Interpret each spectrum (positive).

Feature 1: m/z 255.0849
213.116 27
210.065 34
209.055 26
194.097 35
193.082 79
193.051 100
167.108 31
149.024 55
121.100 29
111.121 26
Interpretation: Composition C12H15O6+; not identified further. This scan alone may not settle the call. It comes off at 170 s.

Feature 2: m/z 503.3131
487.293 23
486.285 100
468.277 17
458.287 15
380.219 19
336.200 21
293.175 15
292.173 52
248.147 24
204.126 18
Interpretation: Losses from the precursor: NH3 to 486.285, H2O + NH3 to 468.277, CH3NO to 458.287. Ranked ion formulas (unconfirmed): C28H43N2O6+, score 0.37. It comes off at 157 s.

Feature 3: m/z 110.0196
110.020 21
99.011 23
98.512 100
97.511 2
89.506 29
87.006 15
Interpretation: Probably not a sample metabolite as such: magnesium adduct ion, MgC2H4N3O+. This scan alone may not settle the call. It comes off at 144 s.

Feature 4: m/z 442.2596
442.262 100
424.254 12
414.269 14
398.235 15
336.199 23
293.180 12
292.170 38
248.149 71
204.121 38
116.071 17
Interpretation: Tentative composition C19H40NO10+. This scan alone may not settle the call. It comes off at 150 s.
Ranked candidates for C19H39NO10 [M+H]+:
O=CN(CCOCCOCCOCCO)CCOCCOCCOCCOCCO (in silico), p=12%
other, p=88%
Peaks:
442.262 C19H40NO10+ (precursor)
424.254 C19H38NO9+ (loss of H2O)
414.269 C18H40NO9+ (loss of CO)
398.235 C17H36NO9+ (loss of C2H4O)
336.199 C15H30NO7+
248.149 C11H22NO5+
204.121 C9H18NO4+
116.071 C5H10NO2+

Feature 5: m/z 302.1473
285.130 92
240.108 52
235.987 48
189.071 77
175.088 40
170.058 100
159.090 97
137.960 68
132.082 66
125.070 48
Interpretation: Tentatively trp-pro, NC(Cc1c[nH]c2ccccc12)C(=O)N1CCCC1C(=O)O or a related isomer (C16H19N3O3, [M+H]+). It comes off at 151 s.
Ranked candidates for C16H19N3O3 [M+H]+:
trp-pro, NC(Cc1c[nH]c2ccccc12)C(=O)N1CCCC1C(=O)O, p=56%
other, p=44%
Peaks:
189.071 C15H9+
175.088 C10H11N2O+
170.058 C11H8NO+
159.090 C10H11N2+
132.082 C9H10N+
125.070 C6H9N2O+

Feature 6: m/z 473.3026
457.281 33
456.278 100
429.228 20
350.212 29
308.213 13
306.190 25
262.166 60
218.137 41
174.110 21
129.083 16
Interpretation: Losses from the precursor: NH3 to 456.278. It comes off at 155 s.

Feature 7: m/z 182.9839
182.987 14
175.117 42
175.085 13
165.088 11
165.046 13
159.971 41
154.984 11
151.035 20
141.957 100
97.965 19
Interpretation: Likely inorganic or metal-containing ion. This scan alone may not settle the call. It comes off at 152 s.

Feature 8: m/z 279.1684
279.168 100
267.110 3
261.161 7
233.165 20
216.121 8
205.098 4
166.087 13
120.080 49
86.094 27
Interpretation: [M+H]+ of C15H22N2O3; probably H-Ile-Phe, CCC(C)C(N)C(=O)NC(Cc1ccccc1)C(=O)O or a near isomer. Likely class: Carboxylic acids and derivatives. It comes off at 160 s.
Ranked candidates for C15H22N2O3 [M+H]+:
H-Ile-Phe, CCC(C)C(N)C(=O)NC(Cc1ccccc1)C(=O)O, p=34%
H-Leu-Phe-OH, CC(C)CC(N)C(=O)NC(Cc1ccccc1)C(=O)O, p=22%
other, p=44%
Peaks:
279.168 C15H23N2O3+ (precursor)
261.161 C15H21N2O2+ (loss of H2O)
233.165 C14H21N2O+ (loss of CH2O2)
205.098 C11H13N2O2+ (loss of C4H10O)
166.087 C9H12NO2+
120.080 C8H10N+

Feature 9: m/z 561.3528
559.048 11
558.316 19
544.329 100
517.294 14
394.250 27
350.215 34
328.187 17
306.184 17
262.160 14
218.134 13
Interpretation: Tentative composition C24H53N2O12+. This scan alone may not settle the call. It comes off at 168 s.
Peaks:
544.329 C24H50NO12+ (loss of NH3)
517.294 C21H45N2O12+ (loss of C3H8)
306.184 C21H24NO+
262.160 C19H20N+

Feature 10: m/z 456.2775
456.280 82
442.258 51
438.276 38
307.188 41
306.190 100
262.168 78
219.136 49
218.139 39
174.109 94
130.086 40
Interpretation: Tentative composition C20H42NO10+. Another ion of the same compound would help confirm this. It comes off at 153 s.

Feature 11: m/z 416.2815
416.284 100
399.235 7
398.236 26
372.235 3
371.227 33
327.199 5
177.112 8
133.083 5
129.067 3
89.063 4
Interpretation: No confident match or formula. It comes off at 149 s.

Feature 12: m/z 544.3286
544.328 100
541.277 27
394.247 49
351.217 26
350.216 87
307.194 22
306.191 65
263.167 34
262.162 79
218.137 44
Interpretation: Tentative composition C24H50NO12+. Another ion of the same compound would help confirm this. It comes off at 166 s.
Peaks:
544.328 C24H50NO12+ (precursor)
394.247 C18H36NO8+
350.216 C16H32NO7+
306.191 C14H28NO6+
262.162 C12H24NO5+
218.137 C10H20NO4+

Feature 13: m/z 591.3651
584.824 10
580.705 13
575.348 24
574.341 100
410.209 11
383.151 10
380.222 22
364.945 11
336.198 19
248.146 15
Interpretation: Tentative composition C26H55O14+. This scan alone may not settle the call. It comes off at 169 s.

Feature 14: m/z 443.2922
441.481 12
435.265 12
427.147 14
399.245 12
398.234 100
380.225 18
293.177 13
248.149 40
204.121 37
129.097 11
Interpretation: Losses from the precursor: C2H7N to 398.234. It comes off at 143 s.

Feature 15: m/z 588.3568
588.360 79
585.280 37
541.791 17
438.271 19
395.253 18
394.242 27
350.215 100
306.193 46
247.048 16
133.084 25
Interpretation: Tentative composition C26H54NO13+. Another ion of the same compound would help confirm this. It comes off at 172 s.
Peaks:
588.360 C26H54NO13+ (precursor)
438.271 C20H40NO9+
394.242 C18H36NO8+
350.215 C16H32NO7+
306.193 C14H28NO6+
133.084 C6H13O3+

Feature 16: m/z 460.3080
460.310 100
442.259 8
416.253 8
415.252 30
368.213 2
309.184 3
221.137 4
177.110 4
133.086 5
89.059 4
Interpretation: Losses from the precursor: C2H7N to 415.252. By mass alone: 89.059 C4H9O2+. It comes off at 153 s.

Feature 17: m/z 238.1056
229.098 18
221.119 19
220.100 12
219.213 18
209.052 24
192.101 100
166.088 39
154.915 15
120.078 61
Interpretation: Losses from the precursor: CH2O2 to 192.101. Ranked ion formulas (unconfirmed): C12H16NO4+, score 0.65. If right, neutral C12H15NO4, [M+H]+. Assuming C12H16NO4+: fragments: 192.101 C11H14NO2+, 166.088 C9H12NO2+. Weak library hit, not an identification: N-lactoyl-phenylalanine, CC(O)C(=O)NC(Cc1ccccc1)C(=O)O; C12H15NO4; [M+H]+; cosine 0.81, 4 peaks. It comes off at 170 s.

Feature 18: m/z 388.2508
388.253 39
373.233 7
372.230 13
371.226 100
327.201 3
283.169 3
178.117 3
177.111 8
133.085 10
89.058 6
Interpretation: Likely Octaethylene glycol, OCCOCCOCCOCCOCCOCCOCCOCCO (C16H34O9, [M+NH4]+). This scan alone may not settle the call. It comes off at 144 s.
Ranked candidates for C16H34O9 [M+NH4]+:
Octaethylene glycol, OCCOCCOCCOCCOCCOCCOCCOCCO, p=74%
other, p=26%
Peaks:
388.253 C16H38NO9+ (precursor)
371.226 C16H35O9+ (loss of NH3)
177.111 C8H17O4+ (piece *CCOCCOCCOCCO)
133.085 C6H13O3+ (piece *CCOCCOCCO)
89.058 C4H9O2+ (piece *CCOCCO)

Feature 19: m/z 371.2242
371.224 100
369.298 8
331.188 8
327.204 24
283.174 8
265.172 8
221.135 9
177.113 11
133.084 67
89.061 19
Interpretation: Composition C16H35O9+; not identified further. This scan alone may not settle the call. It comes off at 146 s.
Peaks:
371.224 C16H35O9+ (precursor)
327.204 C14H31O8+ (loss of C2H4O)
283.174 C12H27O7+ (loss of C4H8O2)
177.113 C8H17O4+
133.084 C6H13O3+
89.061 C4H9O2+

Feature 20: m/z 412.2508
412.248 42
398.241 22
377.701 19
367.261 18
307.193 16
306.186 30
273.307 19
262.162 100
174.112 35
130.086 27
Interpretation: Tentative composition C18H38NO9+. Another ion of the same compound would help confirm this. It comes off at 147 s.
Peaks:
398.241 C17H36NO9+ (loss of CH2)
262.162 C12H24NO5+
174.112 C8H16NO3+
130.086 C6H12NO2+

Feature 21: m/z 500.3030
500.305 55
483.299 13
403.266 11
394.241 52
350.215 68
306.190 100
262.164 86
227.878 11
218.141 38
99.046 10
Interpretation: Tentative composition C22H46NO11+. Another ion of the same compound would help confirm this. It comes off at 160 s.
Peaks:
500.305 C22H46NO11+ (precursor)
403.266 C21H39O7+ (loss of CH7NO4)
394.241 C18H36NO8+
350.215 C16H32NO7+
306.190 C14H28NO6+
262.164 C12H24NO5+
218.141 C10H20NO4+

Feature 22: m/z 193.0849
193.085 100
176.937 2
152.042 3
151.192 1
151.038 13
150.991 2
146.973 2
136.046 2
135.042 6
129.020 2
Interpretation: Tentative composition C11H13O3+. This scan alone may not settle the call. It comes off at 151 s.

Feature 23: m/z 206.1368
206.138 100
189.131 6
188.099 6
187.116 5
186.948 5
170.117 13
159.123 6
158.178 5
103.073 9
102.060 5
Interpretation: Composition C9H20NO4+; not identified further. This scan alone may not settle the call. It comes off at 157 s.

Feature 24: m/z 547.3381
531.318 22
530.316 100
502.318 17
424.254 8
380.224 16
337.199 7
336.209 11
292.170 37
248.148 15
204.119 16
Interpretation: Tentative composition C24H51O13+. This scan alone may not settle the call. Some main peaks are unassigned, so the spectrum may be mixed. It comes off at 163 s.

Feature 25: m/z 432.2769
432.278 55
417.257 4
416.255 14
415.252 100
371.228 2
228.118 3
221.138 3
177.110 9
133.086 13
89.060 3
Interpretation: [M+NH4]+ of C18H38O10; best candidate, uncertain: Nonaethylene glycol, OCCOCCOCCOCCOCCOCCOCCOCCOCCO. It comes off at 156 s.
Ranked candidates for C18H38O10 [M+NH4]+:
Nonaethylene glycol, OCCOCCOCCOCCOCCOCCOCCOCCOCCO, p=65%
other, p=35%
Peaks:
432.278 C18H42NO10+ (precursor)
415.252 C18H39O10+ (loss of NH3)
177.110 C8H17O4+
133.086 C6H13O3+

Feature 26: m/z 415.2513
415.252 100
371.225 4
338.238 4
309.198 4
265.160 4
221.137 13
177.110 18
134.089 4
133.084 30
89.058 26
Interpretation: Likely Nonaethylene glycol, OCCOCCOCCOCCOCCOCCOCCOCCOCCO (C18H38O10, [M+H]+). Likely class: Organooxygen compounds. It comes off at 155 s.
Ranked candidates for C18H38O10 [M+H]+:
Nonaethylene glycol, OCCOCCOCCOCCOCCOCCOCCOCCOCCO, p=82%
other, p=18%
Peaks:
415.252 C18H39O10+ (precursor)
371.225 C16H35O9+ (loss of C2H4O)
221.137 C10H21O5+ (piece *CCOCCOCCOCCOCCO)
177.110 C8H17O4+ (piece *CCOCCOCCOCCO)
133.084 C6H13O3+ (piece *CCOCCOCCO)
89.058 C4H9O2+ (piece *CCOCCO)

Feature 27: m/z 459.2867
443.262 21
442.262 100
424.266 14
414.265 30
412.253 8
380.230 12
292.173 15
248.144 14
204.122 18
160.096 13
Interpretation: Losses from the precursor: NH3 to 442.262, CH3NO to 414.265. Ranked ion formulas (unconfirmed): C23H43N2O5S+, score 0.55. Assuming C23H43N2O5S+: peaks explained: 443.262 C22H39N2O5S+, 442.262 C23H40NO5S+, 414.265 C22H40NO4S+, 412.253 C22H38NO4S+, 204.122 C9H18NO4+, 160.096 C7H14NO3+. It comes off at 149 s.

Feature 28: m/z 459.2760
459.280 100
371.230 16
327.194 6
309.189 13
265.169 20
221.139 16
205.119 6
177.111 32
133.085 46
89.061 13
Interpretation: Likely decaethylene glycol, OCCOCCOCCOCCOCCOCCOCCOCCOCCOCCO (C20H42O11, [M+H]+). Likely class: Organooxygen compounds. It comes off at 160 s.
Ranked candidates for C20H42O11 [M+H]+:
decaethylene glycol, OCCOCCOCCOCCOCCOCCOCCOCCOCCOCCO, p=83%
other, p=17%
Peaks:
459.280 C20H43O11+ (precursor)
371.230 C16H35O9+ (piece *OCCOCCOCCOCCOCCOCCOCCOCCO)
309.189 C14H29O7+ (piece *CCOCCOCCOCCOCCOCCOCCO)
221.139 C10H21O5+ (piece *CCOCCOCCOCCOCCO)
177.111 C8H17O4+ (piece *CCOCCOCCOCCO)
133.085 C6H13O3+ (piece *CCOCCOCCO)
89.061 C4H9O2+ (piece *CCOCCO)

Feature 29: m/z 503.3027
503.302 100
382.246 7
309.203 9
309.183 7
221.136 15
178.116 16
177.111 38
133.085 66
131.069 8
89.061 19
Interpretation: Likely undecaethylene glycol, OCCOCCOCCOCCOCCOCCOCCOCCOCCOCCOCCO (C22H46O12, [M+H]+). Likely class: Organooxygen compounds. It comes off at 167 s.
Ranked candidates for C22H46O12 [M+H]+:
undecaethylene glycol, OCCOCCOCCOCCOCCOCCOCCOCCOCCOCCOCCO, p=83%
other, p=17%
Peaks:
503.302 C22H47O12+ (precursor)
221.136 C10H21O5+ (piece *CCOCCOCCOCCOCCO)
177.111 C8H17O4+ (piece *CCOCCOCCOCCO)
133.085 C6H13O3+ (piece *CCOCCOCCO)
131.069 C6H11O3+
89.061 C4H9O2+ (piece *CCOCCO)

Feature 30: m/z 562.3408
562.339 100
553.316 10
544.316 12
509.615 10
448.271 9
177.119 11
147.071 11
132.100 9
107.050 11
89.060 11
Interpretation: By mass alone: 89.060 C4H9O2+. It comes off at 169 s.

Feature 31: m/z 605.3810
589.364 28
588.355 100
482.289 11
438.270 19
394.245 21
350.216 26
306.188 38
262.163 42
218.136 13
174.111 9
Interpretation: Tentative composition C26H57N2O13+. Another ion of the same compound would help confirm this. It comes off at 170 s.
Peaks:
588.355 C26H54NO13+ (loss of NH3)
262.163 C12H24NO5+
174.111 C8H16NO3+

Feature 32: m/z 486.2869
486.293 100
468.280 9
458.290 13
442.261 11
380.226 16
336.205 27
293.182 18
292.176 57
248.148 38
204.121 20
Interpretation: Losses from the precursor: H2O to 468.280, CO to 458.290. Ranked ion formulas (unconfirmed): C25H44NO6S+, score 0.55; C21H44NO11+, score 0.33; C21H45NO9P+, score 0.11. If right, neutral C25H43NO6S, [M+H]+. Assuming C25H44NO6S+: fragment formulas: 468.280 C25H42NO5S+, 458.290 C24H44NO5S+, 442.261 C23H40NO5S+, 380.226 C21H34NO3S+, 204.121 C9H18NO4+. It comes off at 156 s.

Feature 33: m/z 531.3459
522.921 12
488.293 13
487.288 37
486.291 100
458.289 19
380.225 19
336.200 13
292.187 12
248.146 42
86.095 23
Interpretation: Losses from the precursor: C2H7N to 486.291. By mass alone: 86.095 C5H12N+. It comes off at 155 s.

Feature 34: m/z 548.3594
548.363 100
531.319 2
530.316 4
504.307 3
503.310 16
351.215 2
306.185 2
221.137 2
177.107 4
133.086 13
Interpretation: Tentative composition C24H54NO12+. Likely class: Organooxygen compounds. This scan alone may not settle the call. It comes off at 167 s.
Ranked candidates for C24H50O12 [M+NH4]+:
CCOCCOCCOCCOCCOCCOCCOCCOCCOCCOCCOCCO (in silico), p=10%
other, p=90%
Peaks:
548.363 C24H54NO12+ (precursor)
503.310 C22H47O12+ (loss of C2H7N)
221.137 C10H21O5+
133.086 C6H13O3+

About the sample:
Source: Homo sapiens
Mass spectrometer: maXis
Preparation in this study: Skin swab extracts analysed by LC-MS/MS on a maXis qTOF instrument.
Material: skin swab extract
Title: skin swabs
